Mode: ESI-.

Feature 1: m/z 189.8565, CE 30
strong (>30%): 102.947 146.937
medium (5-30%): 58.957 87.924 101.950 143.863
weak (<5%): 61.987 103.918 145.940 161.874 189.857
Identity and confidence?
Likely inorganic or metal-containing ion. The spectrum may be mixed. Elutes at 15 s.

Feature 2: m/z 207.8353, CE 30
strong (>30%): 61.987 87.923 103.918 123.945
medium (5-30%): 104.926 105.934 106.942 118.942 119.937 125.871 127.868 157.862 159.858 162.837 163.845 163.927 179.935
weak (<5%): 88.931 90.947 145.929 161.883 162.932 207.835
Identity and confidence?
Likely inorganic or metal-containing ion. The spectrum may be mixed. Elutes at 24 s.

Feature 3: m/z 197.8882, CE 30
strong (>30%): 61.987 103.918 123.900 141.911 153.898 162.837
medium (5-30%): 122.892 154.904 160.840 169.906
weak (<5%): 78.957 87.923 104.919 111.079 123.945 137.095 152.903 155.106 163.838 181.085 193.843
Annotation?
Likely inorganic or metal-containing ion. The spectrum may be mixed. Elutes at 28 s.

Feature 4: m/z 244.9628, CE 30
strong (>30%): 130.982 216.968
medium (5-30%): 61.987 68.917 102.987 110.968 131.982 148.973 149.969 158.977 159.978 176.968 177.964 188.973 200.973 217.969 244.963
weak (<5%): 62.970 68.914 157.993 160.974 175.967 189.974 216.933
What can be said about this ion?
Likely inorganic or metal-containing ion. Elutes at 42 s.

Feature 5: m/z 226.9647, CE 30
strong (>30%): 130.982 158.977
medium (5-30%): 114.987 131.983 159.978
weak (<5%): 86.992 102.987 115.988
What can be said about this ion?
Likely inorganic or metal-containing ion. Elutes at 42 s.

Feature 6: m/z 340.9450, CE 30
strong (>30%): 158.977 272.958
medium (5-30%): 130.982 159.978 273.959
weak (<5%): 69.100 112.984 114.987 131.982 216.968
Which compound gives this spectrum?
Likely inorganic or metal-containing ion. Elutes at 42 s.

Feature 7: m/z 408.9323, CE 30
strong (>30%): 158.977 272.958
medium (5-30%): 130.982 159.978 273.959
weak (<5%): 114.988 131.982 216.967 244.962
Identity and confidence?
Likely inorganic or metal-containing ion. Elutes at 42 s.

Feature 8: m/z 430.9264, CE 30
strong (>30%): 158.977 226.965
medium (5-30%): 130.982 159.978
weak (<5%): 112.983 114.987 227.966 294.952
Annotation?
Likely inorganic or metal-containing ion. Elutes at 44 s.

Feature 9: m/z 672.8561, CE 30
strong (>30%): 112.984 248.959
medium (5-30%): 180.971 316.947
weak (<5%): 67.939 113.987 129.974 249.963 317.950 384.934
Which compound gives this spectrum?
Likely inorganic or metal-containing ion. Elutes at 45 s.

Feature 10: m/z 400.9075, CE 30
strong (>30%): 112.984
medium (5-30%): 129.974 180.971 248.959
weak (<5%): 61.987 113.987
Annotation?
Probably not a sample metabolite as such: salt cluster ion, C6O6F9NaK-. Elutes at 45 s.

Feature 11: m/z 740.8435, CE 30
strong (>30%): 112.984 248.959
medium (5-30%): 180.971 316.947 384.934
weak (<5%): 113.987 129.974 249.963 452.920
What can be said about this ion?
Probably not a sample metabolite as such: salt cluster ion, C11H11O22Na9K-. Elutes at 45 s.

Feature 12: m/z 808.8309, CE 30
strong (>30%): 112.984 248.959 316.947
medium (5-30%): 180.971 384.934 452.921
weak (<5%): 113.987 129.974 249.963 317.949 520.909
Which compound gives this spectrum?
Probably not a sample metabolite as such: salt cluster ion, C12H12O24Na10K-. Elutes at 46 s.

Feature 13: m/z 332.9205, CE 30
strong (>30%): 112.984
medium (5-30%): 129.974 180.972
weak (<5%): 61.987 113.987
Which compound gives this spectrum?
Likely inorganic or metal-containing ion. Elutes at 46 s.

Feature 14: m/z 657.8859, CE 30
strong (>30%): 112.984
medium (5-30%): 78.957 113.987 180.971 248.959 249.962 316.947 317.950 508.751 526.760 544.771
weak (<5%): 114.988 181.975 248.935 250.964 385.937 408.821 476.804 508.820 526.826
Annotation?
Likely inorganic or metal-containing ion. Elutes at 47 s.

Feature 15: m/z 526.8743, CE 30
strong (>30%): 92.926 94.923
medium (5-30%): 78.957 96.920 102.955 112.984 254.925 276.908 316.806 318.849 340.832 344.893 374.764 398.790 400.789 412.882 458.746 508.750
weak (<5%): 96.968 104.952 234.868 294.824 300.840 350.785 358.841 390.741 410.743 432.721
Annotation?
Likely inorganic or metal-containing ion. Elutes at 48 s.

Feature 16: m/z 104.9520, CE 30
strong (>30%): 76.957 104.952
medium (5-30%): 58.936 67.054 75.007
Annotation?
Likely inorganic or metal-containing ion. Elutes at 49 s.

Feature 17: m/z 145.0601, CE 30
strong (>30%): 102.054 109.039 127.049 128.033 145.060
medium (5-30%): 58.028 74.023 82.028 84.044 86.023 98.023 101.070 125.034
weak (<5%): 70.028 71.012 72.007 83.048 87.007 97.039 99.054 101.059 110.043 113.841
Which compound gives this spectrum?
Mass differences fit NH3 to 128.033, H2O to 127.049, 2 H2O to 109.039, HNCO to 102.054. No formula scored well. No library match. Elutes at 51 s.

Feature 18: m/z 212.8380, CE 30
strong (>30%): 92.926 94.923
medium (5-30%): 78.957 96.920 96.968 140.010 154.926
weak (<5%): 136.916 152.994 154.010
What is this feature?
Likely inorganic or metal-containing ion. The spectrum may be mixed. Elutes at 52 s.

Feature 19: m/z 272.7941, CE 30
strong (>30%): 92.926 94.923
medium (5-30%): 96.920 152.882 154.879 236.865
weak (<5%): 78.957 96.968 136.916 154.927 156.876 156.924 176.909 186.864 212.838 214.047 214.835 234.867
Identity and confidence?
Likely inorganic or metal-containing ion. The spectrum may be mixed. Elutes at 52 s.

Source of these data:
Sample origin: Homo sapiens
Preparation in this study: Cell extracts dried and redissolved in 50% acetonitrile; UPLC HSS T3 column, water/acetonitrile with 0.1% formic acid gradient; Q-Exactive Plus, positive and negative ESI separately, m/z 70-1050.
Material: colorectal cancer cells
Method: negative mode, HSS T3 reversed phase
Time: 72 h pyruvate deprivation
Genotype: SIRT3 knockdown (shSIRT3)
Strain: RKO
Treatment: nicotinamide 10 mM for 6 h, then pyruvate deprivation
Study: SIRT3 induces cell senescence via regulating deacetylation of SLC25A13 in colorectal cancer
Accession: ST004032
